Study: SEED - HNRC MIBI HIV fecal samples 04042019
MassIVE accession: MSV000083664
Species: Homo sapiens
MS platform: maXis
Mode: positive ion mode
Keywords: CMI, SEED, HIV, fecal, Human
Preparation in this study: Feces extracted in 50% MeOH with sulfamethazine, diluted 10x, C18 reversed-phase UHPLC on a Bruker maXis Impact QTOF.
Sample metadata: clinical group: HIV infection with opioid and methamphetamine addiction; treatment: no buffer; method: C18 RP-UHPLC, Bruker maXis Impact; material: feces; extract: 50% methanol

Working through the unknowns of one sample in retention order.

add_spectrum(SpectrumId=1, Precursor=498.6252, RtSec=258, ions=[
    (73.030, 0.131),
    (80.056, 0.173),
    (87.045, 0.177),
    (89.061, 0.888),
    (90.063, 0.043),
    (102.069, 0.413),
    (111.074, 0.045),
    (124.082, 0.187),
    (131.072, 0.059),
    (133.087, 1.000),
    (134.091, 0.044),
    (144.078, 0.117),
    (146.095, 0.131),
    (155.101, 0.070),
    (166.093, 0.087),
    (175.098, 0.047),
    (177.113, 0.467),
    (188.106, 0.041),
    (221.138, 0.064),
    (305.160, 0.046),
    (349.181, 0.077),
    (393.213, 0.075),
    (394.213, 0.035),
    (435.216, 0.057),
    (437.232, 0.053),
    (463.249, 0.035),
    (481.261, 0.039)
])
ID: Low-mass fragments fit 89.061 C4H9O2+, 87.045 C4H7O2+, 73.030 C3H5O2+. Possible markers: 89.061 (polyethylene glycol unit).

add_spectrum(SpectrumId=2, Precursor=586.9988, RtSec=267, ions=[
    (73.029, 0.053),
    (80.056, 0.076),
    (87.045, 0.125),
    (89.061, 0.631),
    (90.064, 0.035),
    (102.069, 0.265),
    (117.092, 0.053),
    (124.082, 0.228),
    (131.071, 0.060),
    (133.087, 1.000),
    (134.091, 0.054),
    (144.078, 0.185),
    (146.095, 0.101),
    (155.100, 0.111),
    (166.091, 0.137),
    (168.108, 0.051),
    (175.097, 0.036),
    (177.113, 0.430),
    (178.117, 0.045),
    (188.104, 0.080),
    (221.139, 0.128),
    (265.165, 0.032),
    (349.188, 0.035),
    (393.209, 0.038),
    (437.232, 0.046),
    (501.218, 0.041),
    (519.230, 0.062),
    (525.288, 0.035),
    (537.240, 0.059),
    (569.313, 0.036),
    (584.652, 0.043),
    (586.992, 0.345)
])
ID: Low-mass fragments fit 89.061 C4H9O2+, 87.045 C4H7O2+, 73.029 C3H5O2+. Possible markers: 89.061 (polyethylene glycol unit).

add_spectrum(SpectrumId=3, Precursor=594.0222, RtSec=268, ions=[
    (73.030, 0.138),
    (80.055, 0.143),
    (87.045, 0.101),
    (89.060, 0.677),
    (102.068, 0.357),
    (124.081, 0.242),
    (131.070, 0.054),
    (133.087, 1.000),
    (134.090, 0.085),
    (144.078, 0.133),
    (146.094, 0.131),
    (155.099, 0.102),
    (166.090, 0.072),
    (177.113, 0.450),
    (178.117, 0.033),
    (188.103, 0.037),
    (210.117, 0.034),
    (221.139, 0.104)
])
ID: Low-mass fragments fit 89.060 C4H9O2+, 87.045 C4H7O2+, 73.030 C3H5O2+. Possible markers: 89.060 (polyethylene glycol unit).

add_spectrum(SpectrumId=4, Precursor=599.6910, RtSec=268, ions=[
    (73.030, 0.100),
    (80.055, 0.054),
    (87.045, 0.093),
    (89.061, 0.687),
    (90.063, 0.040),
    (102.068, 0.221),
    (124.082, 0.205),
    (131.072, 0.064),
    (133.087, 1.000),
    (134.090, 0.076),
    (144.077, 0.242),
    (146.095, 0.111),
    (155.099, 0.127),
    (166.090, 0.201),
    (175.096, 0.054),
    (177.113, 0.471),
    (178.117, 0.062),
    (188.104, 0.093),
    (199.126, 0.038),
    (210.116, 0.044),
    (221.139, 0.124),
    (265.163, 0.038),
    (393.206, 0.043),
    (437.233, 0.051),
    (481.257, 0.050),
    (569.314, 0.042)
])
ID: Low-mass fragments fit 89.061 C4H9O2+, 87.045 C4H7O2+, 73.030 C3H5O2+. Possible markers: 89.061 (polyethylene glycol unit).

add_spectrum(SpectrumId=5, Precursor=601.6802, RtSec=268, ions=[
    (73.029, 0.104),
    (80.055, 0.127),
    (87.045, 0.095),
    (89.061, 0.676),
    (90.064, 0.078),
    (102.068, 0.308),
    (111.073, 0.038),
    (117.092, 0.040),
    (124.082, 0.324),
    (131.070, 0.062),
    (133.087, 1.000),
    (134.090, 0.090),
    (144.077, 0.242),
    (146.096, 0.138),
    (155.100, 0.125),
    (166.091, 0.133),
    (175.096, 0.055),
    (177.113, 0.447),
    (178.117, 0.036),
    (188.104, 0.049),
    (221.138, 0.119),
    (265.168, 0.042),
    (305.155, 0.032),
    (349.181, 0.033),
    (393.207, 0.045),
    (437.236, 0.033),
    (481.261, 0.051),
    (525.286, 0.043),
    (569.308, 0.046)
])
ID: Low-mass fragments fit 89.061 C4H9O2+, 87.045 C4H7O2+, 73.029 C3H5O2+. Possible markers: 89.061 (polyethylene glycol unit).

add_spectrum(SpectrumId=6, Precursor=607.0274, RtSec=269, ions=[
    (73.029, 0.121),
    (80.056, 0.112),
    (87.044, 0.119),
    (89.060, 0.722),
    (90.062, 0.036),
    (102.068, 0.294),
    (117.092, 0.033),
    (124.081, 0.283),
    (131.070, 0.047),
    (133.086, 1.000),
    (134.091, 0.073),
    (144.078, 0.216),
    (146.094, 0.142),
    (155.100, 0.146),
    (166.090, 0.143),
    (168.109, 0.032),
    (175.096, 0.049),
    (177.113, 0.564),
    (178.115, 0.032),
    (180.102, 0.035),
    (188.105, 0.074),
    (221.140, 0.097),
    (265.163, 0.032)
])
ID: Low-mass fragments fit 89.060 C4H9O2+, 87.044 C4H7O2+, 73.029 C3H5O2+. Possible markers: 89.060 (polyethylene glycol unit).

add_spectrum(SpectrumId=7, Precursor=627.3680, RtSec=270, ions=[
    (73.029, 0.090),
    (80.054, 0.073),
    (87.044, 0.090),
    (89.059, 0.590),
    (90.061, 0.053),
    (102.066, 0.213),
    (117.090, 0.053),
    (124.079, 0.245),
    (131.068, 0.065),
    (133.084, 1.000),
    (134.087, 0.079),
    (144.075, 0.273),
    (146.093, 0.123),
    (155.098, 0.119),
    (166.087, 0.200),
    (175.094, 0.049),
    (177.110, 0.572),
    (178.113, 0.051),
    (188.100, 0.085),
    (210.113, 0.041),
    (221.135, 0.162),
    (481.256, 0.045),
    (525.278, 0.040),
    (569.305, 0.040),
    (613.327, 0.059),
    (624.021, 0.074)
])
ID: Low-mass fragments fit 146.093 C5H12N3O2+, 89.059 C4H9O2+, 87.044 C4H7O2+, 73.029 C3H5O2+. Possible markers: 89.059 (polyethylene glycol unit).

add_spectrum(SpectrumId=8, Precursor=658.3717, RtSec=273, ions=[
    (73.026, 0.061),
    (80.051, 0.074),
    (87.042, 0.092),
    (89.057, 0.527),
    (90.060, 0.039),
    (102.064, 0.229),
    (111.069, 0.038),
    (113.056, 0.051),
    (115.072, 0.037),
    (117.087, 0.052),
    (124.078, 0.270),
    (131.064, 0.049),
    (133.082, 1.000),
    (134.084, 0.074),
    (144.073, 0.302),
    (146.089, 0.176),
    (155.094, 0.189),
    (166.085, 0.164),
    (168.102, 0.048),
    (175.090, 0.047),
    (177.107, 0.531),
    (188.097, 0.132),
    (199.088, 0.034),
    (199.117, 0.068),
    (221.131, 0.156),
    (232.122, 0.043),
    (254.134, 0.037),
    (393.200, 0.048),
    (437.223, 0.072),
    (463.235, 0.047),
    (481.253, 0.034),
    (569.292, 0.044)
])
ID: Low-mass fragments fit 124.078 C7H10NO+, 80.051 C5H6N+.

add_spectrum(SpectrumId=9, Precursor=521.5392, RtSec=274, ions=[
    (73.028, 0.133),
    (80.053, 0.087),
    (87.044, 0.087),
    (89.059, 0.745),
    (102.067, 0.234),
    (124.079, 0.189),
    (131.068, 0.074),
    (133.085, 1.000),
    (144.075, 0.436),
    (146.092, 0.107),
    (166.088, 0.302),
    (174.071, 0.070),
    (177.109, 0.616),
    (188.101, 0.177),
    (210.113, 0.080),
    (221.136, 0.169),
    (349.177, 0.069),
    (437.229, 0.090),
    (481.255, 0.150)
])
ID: Low-mass fragments fit 87.044 C4H7O2+, 73.028 C3H5O2+.

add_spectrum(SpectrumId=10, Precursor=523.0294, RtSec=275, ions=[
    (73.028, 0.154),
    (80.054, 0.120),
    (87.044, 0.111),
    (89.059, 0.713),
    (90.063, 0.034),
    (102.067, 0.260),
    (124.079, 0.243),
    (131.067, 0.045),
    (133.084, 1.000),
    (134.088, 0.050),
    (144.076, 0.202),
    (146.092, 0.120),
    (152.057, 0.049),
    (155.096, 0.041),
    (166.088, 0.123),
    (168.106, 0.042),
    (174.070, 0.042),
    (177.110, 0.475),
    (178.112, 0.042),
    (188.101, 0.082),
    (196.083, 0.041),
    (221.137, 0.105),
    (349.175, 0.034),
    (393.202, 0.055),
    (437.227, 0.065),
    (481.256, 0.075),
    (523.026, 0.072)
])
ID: Low-mass fragments fit 146.092 C5H12N3O2+, 89.059 C4H9O2+, 87.044 C4H7O2+, 73.028 C3H5O2+. Possible markers: 89.059 (polyethylene glycol unit).

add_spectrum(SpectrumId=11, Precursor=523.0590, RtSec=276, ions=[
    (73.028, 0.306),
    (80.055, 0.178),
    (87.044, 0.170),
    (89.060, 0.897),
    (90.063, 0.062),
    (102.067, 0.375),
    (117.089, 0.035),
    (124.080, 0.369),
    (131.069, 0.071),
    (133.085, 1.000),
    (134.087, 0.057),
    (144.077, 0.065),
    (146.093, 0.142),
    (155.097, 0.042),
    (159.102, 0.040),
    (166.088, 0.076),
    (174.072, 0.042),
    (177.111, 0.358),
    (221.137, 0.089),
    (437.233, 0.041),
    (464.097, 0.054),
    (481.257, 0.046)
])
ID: Low-mass fragments fit 144.077 C5H10N3O2+, 89.060 C4H9O2+, 87.044 C4H7O2+, 73.028 C3H5O2+. Possible markers: 89.060 (polyethylene glycol unit).

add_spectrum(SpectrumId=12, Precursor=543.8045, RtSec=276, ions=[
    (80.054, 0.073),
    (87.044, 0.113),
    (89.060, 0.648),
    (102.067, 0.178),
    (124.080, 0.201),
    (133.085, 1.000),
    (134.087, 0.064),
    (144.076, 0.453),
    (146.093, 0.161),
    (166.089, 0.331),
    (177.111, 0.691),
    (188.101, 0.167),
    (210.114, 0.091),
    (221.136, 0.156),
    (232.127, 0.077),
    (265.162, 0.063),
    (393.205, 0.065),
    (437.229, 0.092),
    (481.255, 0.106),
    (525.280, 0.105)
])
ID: Low-mass fragments fit 146.093 C5H12N3O2+, 89.060 C4H9O2+, 87.044 C4H7O2+. Possible markers: 89.060 (polyethylene glycol unit).

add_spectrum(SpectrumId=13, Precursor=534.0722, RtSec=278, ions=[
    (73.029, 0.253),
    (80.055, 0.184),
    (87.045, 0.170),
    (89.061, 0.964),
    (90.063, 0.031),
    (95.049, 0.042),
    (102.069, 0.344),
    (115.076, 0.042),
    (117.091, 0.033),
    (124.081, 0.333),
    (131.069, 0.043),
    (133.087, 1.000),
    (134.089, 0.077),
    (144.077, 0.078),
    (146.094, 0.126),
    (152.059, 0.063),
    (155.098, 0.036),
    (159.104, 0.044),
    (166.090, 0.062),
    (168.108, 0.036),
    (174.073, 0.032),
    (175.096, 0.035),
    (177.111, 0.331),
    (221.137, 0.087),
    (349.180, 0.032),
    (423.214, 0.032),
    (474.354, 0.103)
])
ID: Low-mass fragments fit 144.077 C5H10N3O2+, 89.061 C4H9O2+, 87.045 C4H7O2+, 73.029 C3H5O2+. Possible markers: 89.061 (polyethylene glycol unit).

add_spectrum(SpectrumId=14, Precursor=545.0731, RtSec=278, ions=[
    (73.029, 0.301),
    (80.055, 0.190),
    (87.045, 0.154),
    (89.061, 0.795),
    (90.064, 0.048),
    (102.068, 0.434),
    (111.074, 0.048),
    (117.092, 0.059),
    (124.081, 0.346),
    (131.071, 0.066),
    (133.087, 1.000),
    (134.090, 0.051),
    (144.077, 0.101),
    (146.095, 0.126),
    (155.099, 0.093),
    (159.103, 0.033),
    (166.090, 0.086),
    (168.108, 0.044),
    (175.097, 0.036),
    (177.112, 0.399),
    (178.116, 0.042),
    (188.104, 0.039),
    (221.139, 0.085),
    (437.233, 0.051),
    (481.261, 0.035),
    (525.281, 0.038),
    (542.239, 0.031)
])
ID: Low-mass fragments fit 89.061 C4H9O2+, 87.045 C4H7O2+, 73.029 C3H5O2+. Possible markers: 89.061 (polyethylene glycol unit).

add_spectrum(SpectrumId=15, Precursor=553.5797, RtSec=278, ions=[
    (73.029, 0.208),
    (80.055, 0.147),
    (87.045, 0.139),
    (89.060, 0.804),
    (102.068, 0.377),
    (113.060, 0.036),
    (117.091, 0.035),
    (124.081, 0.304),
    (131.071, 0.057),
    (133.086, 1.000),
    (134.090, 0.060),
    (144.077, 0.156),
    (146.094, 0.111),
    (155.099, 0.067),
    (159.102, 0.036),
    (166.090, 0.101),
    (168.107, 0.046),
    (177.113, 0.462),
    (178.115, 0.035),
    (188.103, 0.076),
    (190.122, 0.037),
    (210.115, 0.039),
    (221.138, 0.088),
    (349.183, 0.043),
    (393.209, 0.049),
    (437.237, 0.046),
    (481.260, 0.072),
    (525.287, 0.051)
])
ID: Low-mass fragments fit 89.060 C4H9O2+, 87.045 C4H7O2+, 73.029 C3H5O2+. Possible markers: 89.060 (polyethylene glycol unit).

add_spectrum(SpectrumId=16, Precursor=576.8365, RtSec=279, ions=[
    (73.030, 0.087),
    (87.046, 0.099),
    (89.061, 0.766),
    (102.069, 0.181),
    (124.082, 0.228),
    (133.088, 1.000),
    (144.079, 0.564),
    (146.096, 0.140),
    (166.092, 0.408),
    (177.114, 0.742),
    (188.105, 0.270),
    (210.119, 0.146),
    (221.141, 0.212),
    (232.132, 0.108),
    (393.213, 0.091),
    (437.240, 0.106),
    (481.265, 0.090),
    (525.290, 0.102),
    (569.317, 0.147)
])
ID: Low-mass fragments fit 89.061 C4H9O2+, 87.046 C4H7O2+, 73.030 C3H5O2+. Possible markers: 89.061 (polyethylene glycol unit).
